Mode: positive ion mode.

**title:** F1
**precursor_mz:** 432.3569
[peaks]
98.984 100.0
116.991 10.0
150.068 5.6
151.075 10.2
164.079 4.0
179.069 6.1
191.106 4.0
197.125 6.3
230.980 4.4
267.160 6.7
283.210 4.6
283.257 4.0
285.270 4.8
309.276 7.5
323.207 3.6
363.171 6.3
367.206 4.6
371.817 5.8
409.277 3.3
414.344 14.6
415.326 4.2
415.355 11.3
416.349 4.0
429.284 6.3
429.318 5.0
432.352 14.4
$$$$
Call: Ion formula probably C26H46N3O2+. This scan alone may not settle the call. Some main peaks are unassigned, so the spectrum may be mixed. Elutes at 468 s.

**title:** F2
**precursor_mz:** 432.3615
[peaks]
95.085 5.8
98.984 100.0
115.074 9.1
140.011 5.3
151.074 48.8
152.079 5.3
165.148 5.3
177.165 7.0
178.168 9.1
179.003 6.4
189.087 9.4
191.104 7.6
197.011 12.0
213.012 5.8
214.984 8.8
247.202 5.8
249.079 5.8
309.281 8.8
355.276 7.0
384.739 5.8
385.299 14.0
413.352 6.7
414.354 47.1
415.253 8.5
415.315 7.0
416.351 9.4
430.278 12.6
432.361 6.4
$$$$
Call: Ion formula probably C26H46N3O2+. This scan alone may not settle the call. Some main peaks are unassigned, so the spectrum may be mixed. Elutes at 469 s.

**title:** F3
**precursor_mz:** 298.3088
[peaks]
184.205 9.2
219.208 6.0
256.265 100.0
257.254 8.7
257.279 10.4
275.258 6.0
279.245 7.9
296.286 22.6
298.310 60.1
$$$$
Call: Ion formula C19H40NO+; adduct and structure open. This scan alone may not settle the call. Elutes at 472 s.

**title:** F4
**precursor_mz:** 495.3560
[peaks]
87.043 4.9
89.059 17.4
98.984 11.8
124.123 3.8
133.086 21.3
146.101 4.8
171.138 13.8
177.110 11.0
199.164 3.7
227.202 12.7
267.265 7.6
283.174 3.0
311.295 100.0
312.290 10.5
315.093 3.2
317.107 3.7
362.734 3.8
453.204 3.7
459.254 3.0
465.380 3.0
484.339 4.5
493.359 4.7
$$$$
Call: Ion formula probably C24H52N2O6P+. Elutes at 472 s.
Peak assignments: m/z 312.290 C19H38NO2+; m/z 311.295 C20H39O2+; m/z 171.138 C10H19O2+; m/z 98.984 H4O4P+

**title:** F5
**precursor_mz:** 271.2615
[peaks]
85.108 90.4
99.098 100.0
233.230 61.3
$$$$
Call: Ion formula probably C17H35O2+. This scan alone may not settle the call. Elutes at 473 s.

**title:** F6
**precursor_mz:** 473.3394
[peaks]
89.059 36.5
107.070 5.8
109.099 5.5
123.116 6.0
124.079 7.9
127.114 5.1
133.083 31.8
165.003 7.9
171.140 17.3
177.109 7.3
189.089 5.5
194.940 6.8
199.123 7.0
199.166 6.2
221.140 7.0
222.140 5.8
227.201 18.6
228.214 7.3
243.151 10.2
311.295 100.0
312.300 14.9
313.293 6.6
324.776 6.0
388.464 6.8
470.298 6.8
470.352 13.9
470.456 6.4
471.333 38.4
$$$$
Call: Ion formula probably C28H45N2O4+. This scan alone may not settle the call. Elutes at 474 s.
Peak assignments: m/z 311.295 C20H39O2+; m/z 227.201 C14H27O2+; m/z 199.123 C13H15N2+; m/z 123.116 C9H15+; m/z 107.070 C4H11O3+

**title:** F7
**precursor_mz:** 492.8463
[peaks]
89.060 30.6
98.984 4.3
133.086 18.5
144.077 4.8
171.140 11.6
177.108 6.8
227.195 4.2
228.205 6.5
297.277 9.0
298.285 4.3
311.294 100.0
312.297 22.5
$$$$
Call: Fragments with one fitting formula: 133.086 C6H13O3+, 89.060 C4H9O2+. Possible markers: 133.086 (polyethylene glycol unit), 89.060 (polyethylene glycol unit). No confident formula. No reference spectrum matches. Elutes at 474 s.

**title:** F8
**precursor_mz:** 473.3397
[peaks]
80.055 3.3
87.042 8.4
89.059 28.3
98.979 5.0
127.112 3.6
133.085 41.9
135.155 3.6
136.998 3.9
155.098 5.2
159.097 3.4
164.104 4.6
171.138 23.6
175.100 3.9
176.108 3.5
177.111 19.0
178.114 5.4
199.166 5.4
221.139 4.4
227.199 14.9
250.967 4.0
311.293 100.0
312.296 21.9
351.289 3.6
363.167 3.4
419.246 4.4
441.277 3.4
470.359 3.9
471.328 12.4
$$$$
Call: Ion formula probably C28H45N2O4+. This scan alone may not settle the call. Elutes at 474 s.
Peak assignments: m/z 311.293 C20H39O2+; m/z 227.199 C14H27O2+; m/z 171.138 C10H19O2+

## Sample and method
Organism or sample type: Homo sapiens
Acquired on: maXis
Study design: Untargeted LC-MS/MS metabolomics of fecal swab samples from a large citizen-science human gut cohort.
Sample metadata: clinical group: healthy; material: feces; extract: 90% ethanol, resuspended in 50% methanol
Title: AmericanGut3K dataset
